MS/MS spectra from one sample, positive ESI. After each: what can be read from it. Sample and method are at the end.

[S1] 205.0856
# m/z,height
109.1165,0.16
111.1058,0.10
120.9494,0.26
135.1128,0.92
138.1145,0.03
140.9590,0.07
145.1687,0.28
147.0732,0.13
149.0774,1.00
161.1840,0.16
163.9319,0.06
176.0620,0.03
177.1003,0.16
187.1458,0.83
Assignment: The ion is C12H13O3+. A better scan would help confirm this. Some main peaks are unassigned, so the spectrum may be mixed. RT = 1841 s

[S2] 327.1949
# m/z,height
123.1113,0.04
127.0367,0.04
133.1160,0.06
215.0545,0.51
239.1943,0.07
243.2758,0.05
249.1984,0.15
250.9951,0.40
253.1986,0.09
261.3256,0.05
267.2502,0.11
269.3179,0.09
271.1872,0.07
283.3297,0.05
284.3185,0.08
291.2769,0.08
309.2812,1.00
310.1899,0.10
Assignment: The ion is C21H27O3+. A better scan would help confirm this. RT = 1851 s

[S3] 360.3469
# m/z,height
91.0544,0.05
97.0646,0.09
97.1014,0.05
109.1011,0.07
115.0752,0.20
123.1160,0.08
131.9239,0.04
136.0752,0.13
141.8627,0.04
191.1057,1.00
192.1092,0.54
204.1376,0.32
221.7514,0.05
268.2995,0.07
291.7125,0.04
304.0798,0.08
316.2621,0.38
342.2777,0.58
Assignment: By mass alone: 109.1011 C8H13+, 91.0544 C7H7+. No formula scored well. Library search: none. RT = 1851 s

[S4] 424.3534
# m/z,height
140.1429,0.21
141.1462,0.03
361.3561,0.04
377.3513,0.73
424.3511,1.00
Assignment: By mass alone: 140.1429 C9H18N+. Formula candidates: C24H46N3O3+ (score 0.32, explains 87%). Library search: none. RT = 1862 s

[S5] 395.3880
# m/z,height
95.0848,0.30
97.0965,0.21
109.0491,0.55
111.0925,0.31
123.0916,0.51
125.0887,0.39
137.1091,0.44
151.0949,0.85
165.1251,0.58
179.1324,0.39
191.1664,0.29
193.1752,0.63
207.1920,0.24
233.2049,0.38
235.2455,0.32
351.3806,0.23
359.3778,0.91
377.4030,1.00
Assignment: Ion formula probably C26H51O2+. A better scan would help confirm this. Some main peaks are unassigned, so the spectrum may be mixed. RT = 1884 s

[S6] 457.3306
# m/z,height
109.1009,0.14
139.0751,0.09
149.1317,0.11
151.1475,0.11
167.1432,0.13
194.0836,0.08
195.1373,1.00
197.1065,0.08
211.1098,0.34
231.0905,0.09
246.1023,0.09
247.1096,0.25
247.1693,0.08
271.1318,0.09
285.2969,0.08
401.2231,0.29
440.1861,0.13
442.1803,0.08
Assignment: By mass alone: 151.1475 C11H19+, 109.1009 C8H13+. No formula scored well. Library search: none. RT = 1889 s

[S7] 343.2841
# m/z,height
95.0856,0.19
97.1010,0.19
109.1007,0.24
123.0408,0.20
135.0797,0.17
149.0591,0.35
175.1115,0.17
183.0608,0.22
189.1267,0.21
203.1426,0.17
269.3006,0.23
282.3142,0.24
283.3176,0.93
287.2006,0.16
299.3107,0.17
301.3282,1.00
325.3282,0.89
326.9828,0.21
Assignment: By mass alone: 109.1007 C8H13+, 97.1010 C7H13+, 95.0856 C7H11+. No formula scored well. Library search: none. RT = 1895 s

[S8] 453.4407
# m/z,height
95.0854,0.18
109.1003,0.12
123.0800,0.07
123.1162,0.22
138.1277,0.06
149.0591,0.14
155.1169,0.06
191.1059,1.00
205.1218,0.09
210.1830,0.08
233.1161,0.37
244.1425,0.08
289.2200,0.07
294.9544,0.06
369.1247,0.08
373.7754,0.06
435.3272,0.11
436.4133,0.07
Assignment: By mass alone: 138.1277 C9H16N+, 95.0854 C7H11+. No formula scored well. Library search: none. RT = 1900 s

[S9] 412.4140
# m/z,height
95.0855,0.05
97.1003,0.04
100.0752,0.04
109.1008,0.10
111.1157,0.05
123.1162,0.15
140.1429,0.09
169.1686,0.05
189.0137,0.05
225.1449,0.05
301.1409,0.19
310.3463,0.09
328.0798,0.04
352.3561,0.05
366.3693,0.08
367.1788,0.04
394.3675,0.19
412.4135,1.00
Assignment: Ion formula probably C26H54NO2+. A better scan would help confirm this. RT = 1901 s

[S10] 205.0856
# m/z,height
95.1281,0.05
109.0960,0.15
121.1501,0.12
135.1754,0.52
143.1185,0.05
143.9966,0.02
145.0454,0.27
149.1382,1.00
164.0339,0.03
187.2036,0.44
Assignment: The ion is C12H13O3+. A better scan would help confirm this. Some main peaks are unassigned, so the spectrum may be mixed. RT = 1909 s

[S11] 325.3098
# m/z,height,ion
95.0852,0.85,C7H11+
97.0645,0.49,C6H9O+
97.1009,0.71,C7H13+
107.0855,0.24,C8H11+
109.1009,1.00,C8H13+
111.0800,0.27,C7H11O+
111.1162,0.72,C8H15+
121.1008,0.32,C9H13+
123.1164,0.88,C9H15+
125.0955,0.27,C8H13O+
135.0807,0.22,
135.1163,0.27,C10H15+
137.1321,0.40,C10H17+
139.1106,0.21,C9H15O+
149.1317,0.35,C11H17+
163.1472,0.32,C12H19+
269.1882,0.27,
307.2965,0.25,C21H39O+ (H2O lost)
Assignment: Likely formula C21H40O2 ([M+H]+, ion C21H41O2+). (p = 0.84). RT = 1914 s

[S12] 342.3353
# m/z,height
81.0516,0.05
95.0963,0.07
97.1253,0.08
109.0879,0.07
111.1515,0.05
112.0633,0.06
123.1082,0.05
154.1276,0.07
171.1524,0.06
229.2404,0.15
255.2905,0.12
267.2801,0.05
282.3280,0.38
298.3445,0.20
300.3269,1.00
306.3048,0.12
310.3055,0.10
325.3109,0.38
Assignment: Neutral losses: NH3 to 325.3109, C2H2O to 300.3269, CO2 to 298.3445. Formula candidates: C21H44NO2+ (score 0.89, explains 53%). The first would be C21H43NO2 as [M+H]+. If C21H44NO2+: fragments: 325.3109 C21H41O2+, 300.3269 C19H42NO+, 298.3445 C20H44N+. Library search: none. RT = 1921 s

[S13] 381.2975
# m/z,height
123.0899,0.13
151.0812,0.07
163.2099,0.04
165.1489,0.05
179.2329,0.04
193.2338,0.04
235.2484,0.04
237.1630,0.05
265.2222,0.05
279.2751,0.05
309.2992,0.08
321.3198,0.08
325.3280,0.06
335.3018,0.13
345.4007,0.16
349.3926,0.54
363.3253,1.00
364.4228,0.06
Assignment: Ion formula probably C21H42NaO4+. A better scan would help confirm this. RT = 1931 s

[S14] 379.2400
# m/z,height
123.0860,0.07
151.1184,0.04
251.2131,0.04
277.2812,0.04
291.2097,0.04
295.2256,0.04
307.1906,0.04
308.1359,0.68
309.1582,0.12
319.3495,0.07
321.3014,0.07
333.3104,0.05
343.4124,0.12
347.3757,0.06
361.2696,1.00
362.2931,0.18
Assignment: The ion is C24H31N2O2+. A better scan would help confirm this. RT = 1936 s

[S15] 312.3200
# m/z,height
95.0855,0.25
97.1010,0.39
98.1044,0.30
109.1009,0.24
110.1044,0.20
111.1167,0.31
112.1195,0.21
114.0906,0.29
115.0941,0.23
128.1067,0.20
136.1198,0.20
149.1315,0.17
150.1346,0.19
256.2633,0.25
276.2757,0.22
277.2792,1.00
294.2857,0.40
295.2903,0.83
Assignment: By mass alone: 111.1167 C8H15+, 109.1009 C8H13+, 97.1010 C7H13+, 95.0855 C7H11+. No formula scored well. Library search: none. RT = 1955 s

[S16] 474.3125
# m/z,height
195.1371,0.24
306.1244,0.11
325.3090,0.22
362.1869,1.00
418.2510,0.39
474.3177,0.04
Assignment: Neutral losses: C4H8 to 418.2510. Formula candidates: C28H45NO3P+ (score 0.09, explains 90%). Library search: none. RT = 1962 s

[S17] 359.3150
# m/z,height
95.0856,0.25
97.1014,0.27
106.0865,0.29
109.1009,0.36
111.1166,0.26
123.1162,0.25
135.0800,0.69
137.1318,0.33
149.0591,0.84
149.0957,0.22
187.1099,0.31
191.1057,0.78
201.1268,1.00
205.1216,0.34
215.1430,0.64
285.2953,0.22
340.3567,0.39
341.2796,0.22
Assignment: The ion is C21H43O4+. RT = 1968 s

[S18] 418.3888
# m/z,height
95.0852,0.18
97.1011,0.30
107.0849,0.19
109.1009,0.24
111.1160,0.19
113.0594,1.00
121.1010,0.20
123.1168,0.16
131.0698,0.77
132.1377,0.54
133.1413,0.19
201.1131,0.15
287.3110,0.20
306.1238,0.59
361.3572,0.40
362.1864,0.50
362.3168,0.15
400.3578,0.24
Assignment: By mass alone: 132.1377 C7H18NO+, 123.1168 C9H15+, 121.1010 C9H13+, 111.1160 C8H15+, 109.1009 C8H13+, 97.1011 C7H13+, 95.0852 C7H11+. No formula scored well. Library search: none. RT = 1972 s

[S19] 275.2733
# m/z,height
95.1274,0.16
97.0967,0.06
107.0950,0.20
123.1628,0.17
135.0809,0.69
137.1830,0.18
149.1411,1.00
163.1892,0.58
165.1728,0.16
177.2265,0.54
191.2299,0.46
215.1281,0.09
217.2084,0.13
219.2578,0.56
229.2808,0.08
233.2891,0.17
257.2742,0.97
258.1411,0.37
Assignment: The ion is C20H35+. A better scan would help confirm this. Some main peaks are unassigned, so the spectrum may be mixed. RT = 1975 s

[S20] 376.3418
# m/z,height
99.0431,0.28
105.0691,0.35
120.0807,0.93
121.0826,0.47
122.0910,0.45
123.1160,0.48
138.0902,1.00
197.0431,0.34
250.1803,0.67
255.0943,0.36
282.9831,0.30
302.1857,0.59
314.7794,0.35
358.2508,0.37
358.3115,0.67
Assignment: Ion formula probably C21H46NO4+. This ion alone may not settle the call. RT = 1976 s

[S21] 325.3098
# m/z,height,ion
95.0853,0.79,C7H11+
97.1010,0.72,C7H13+
99.0800,0.20,C6H11O+
109.1008,0.79,C8H13+
111.1164,0.63,C8H15+
121.1005,0.37,C9H13+
123.1165,0.71,C9H15+
125.0960,0.18,C8H13O+
125.1322,0.24,C9H17+
135.0798,0.29,
135.1160,0.23,C10H15+
137.1321,0.28,C10H17+
139.1111,0.22,C9H15O+
149.1319,0.29,C11H17+
151.1477,0.27,C11H19+
163.1476,0.27,C12H19+
289.2892,0.22,C21H37+ (2 H2O lost)
307.2989,1.00,C21H39O+ (H2O lost)
Assignment: Likely formula C21H40O2 ([M+H]+, ion C21H41O2+). (p = 0.91). RT = 1978 s

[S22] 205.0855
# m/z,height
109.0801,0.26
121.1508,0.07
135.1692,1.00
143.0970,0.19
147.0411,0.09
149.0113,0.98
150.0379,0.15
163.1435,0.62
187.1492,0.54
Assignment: The ion is C12H13O3+. A better scan would help confirm this. Some main peaks are unassigned, so the spectrum may be mixed. RT = 1981 s

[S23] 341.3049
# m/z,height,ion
95.0855,0.11,C7H11+
97.1011,0.06,C7H13+
103.0752,0.02,C5H11O2+
109.1011,0.08,C8H13+
111.1166,0.03,C8H15+
117.0908,0.01,C6H13O2+
123.1167,0.05,C9H15+
125.1322,0.01,C9H17+
137.1322,0.02,C10H17+
151.1478,0.01,C11H19+
201.1843,0.01,C12H25O2+
249.2569,0.01,C18H33+ (C3H8O3 lost)
267.2677,0.03,C18H35O+ (C3H6O2 lost)
285.2782,0.10,C18H37O2+ (C3H4O lost)
341.3041,1.00,C21H41O3+ precursor
Assignment: Likely the lipid MG 18:0 (C21H42O4, [M+H-H2O]+). (p = 0.83). RT = 1993 s

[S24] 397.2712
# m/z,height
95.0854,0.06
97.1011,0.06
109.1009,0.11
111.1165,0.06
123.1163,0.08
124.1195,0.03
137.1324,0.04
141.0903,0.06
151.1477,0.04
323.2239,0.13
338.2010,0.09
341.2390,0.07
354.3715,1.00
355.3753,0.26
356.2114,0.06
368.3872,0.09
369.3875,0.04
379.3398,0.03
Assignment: By mass alone: 123.1163 C9H15+, 111.1165 C8H15+, 109.1009 C8H13+, 97.1011 C7H13+, 95.0854 C7H11+. No formula scored well. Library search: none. RT = 1994 s

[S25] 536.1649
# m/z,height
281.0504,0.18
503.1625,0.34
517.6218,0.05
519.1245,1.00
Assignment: Reads as siloxane background ion. A better scan would help confirm this. (p = 0.93). RT = 2005 s

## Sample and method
Source: Homo sapiens
Instrument: LTQ Orbitrap Velos
Time: 0 h
Method: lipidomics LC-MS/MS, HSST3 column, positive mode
Treatment: icMERS-CoV infection
Material: primary lung fibroblasts
Project: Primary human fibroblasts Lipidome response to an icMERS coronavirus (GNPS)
